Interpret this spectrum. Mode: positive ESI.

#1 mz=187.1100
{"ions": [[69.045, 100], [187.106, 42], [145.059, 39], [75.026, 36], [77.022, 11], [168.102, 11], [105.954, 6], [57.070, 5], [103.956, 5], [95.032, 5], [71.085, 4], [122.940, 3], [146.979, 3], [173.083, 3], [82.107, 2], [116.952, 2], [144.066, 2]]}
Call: Tentative composition C13H15O+. May be an in-source fragment. Some main peaks are unassigned, so the spectrum may be mixed. Retention time: 703 s.

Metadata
Organisms in the study include: Bacteria, Fungi
Acquired on: Q Exactive Plus
Study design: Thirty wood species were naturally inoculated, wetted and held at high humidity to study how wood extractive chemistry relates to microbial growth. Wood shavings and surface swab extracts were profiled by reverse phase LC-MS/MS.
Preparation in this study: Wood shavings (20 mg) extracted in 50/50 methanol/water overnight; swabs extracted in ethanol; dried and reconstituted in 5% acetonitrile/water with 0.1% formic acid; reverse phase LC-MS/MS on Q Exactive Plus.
Extract: ethanol swab extract
Material: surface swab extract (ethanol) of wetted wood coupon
Method: reverse phase LC-MS/MS, Q Exactive Plus
Data set: Chemical composition of material extractives influences microbial growth and dynamics on wetted wood materials
Tags: metabolomics, built environment, wood
